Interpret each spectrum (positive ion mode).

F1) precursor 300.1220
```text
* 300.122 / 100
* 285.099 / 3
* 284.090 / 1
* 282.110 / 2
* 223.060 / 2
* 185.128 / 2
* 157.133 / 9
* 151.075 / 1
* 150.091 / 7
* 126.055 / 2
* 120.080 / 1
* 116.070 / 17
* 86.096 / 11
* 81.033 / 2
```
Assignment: Ion C17H18NO4+, likely [M+H]+ of C17H17NO4; structure open. tR 107 s.

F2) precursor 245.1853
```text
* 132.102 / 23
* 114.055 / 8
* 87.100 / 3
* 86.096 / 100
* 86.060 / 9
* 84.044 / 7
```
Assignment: [M+H]+ of C12H24N2O3; probably Leucylleucine, CC(C)CC(N)C(=O)NC(CC(C)C)C(=O)O or a near isomer. tR 110 s.
Structure candidates for C12H24N2O3 [M+H]+, most likely first: Leucylleucine, CC(C)CC(N)C(=O)NC(CC(C)C)C(=O)O 0.23; H-Leu-Ile-OH, CCC(C)C(NC(=O)C(N)CC(C)C)C(=O)O 0.11; H-Ile-Leu-OH, CCC(C)C(N)C(=O)NC(CC(C)C)C(=O)O 0.06; Isoleucylisoleucine, CCC(C)C(N)C(=O)NC(C(=O)O)C(C)CC 0.03; none of these 0.57

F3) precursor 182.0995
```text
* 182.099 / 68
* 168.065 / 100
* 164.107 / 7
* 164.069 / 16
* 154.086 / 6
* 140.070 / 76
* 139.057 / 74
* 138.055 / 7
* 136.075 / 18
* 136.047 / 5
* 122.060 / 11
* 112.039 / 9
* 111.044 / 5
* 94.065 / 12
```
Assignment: Fragment formulas: 139.057 C8H11S+, 94.065 C6H8N+. Ion C10H16NS+, likely [M+H]+ of C10H15NS; structure open. tR 114 s.

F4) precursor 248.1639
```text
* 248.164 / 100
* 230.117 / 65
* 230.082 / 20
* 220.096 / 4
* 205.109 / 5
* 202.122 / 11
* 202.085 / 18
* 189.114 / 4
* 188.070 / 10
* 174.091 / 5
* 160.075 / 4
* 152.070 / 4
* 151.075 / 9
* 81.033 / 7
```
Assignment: Mass differences fit C2H6O to 202.122. Ion formula probably C15H22NO2+. tR 120 s.

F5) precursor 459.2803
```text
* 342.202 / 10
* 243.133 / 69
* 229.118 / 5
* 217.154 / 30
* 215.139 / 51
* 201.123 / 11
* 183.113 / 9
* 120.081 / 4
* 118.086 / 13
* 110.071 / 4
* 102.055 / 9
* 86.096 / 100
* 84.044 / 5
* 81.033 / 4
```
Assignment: Ion C21H39N4O7+, likely [M+H]+ of C21H38N4O7; structure open. tR 124 s.

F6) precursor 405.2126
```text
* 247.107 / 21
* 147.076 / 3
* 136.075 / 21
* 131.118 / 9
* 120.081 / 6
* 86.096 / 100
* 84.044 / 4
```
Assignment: Fragment formulas: 247.107 C13H15N2O3+, 136.075 C8H10NO+, 131.118 C6H15N2O+, 86.096 C5H12N+. Ion C20H29N4O5+, likely [M+H]+ of C20H28N4O5; structure open. tR 125 s.

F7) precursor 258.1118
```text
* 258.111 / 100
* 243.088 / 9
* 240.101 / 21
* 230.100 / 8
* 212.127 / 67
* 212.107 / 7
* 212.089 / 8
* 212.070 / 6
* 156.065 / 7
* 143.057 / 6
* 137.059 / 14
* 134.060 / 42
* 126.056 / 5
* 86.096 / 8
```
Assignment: Mass differences fit H2O to 240.101, CH2O2 to 212.107. Ion formula probably C15H16NO3+. tR 125 s.
Structure candidates for C15H15NO3 [M+H]+, most likely first: 1-(2-hydroxy-4-methoxyphenyl)-3-pyridin-2-ylpropan-1-one, COc1ccc(C(=O)CCc2ccccn2)c(O)c1 0.10; none of these 0.90

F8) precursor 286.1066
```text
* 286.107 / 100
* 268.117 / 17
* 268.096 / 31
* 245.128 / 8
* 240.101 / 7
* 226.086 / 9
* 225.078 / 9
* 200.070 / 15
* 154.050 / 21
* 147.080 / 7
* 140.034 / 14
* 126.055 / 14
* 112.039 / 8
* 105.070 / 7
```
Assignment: Mass differences fit H2O to 268.096, CH2O2 to 240.101, C2H4O2 to 226.086. Main product ions: 268.096 C16H14NO3+, 200.070 C12H10NO2+, 154.050 C7H8NO3+, 126.055 C6H8NO2+. Ion C16H16NO4+, likely [M+H]+ of C16H15NO4; structure open. tR 130 s.

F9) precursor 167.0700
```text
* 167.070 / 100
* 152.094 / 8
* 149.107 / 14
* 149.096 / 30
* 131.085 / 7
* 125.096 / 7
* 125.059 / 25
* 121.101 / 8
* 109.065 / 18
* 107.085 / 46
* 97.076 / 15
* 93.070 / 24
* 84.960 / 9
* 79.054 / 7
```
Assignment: Mass differences fit C2H2O to 125.059, C2H2O3 to 93.070. Ion C9H11O3+, likely [M+H]+ of C9H10O3; structure open. tR 131 s.

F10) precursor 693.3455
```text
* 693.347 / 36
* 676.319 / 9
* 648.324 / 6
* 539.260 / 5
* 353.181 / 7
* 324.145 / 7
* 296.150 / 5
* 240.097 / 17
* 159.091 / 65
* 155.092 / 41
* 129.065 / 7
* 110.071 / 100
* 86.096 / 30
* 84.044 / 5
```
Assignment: Ion formula probably C33H45N10O7+. tR 132 s.

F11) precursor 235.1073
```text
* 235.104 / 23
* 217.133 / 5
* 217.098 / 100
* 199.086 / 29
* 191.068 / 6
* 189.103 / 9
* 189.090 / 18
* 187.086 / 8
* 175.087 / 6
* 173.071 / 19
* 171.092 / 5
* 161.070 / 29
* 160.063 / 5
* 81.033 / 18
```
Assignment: Mass differences fit H2O to 217.098, 2 H2O to 199.086. Ion C12H15N2O3+, likely [M+H]+ of C12H14N2O3; structure open. tR 132 s.

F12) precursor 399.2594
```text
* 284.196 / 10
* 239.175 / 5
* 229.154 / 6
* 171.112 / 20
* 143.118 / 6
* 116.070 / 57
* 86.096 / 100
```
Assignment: Main product ions: 284.196 C14H26N3O3+, 229.154 C11H21N2O3+, 171.112 C8H15N2O2+, 143.118 C7H15N2O+, 116.070 C5H10NO2+, 86.096 C5H12N+. Tentatively Ile-Gly-Leu-Pro, CCC(C)C(N)C(=O)NCC(=O)NC(CC(C)C)C(=O)N1CCCC1C(=O)O or a related isomer (C19H34N4O5, [M+H]+). tR 135 s.

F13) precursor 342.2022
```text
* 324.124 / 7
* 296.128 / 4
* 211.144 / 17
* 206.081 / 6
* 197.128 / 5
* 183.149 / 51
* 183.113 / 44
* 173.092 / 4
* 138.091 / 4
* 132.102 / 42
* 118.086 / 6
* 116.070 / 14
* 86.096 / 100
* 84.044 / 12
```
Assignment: Fragments: 211.144 C11H19N2O2+, 183.149 C10H19N2O+, 183.113 C9H15N2O2+, 132.102 C6H14NO2+, 116.070 C5H10NO2+, 86.096 C5H12N+. Ion C16H28N3O5+, likely [M+H]+ of C16H27N3O5; structure open. tR 137 s.

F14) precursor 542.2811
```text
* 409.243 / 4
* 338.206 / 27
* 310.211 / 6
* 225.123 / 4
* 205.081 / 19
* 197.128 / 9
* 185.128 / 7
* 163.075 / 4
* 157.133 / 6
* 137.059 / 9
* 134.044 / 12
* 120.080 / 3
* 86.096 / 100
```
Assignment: By mass alone: 157.133 C8H17N2O+, 86.096 C5H12N+. Commonly read as 86.096 (leucine or isoleucine immonium), though other structures fit. Candidate ion formulas, none certain: C24H40N5O9+ 0.15. tR 143 s.

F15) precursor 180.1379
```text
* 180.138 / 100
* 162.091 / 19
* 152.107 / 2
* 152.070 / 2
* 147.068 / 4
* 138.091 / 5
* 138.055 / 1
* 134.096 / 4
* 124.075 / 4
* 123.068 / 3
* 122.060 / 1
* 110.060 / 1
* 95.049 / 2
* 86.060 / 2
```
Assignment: Mass differences fit C2H4 to 152.107, C3H6 to 138.091, C2H6O to 134.096, C4H8 to 124.075. Composition C11H18NO+; not identified further. tR 148 s.

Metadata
MS platform: Q Exactive
Method: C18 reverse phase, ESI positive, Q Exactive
Extract: methanol-water (1:1)
Material: coffee stain extract
Run type: standard
Project: phase2 1000 teeth
Tags: Teeth, Stains
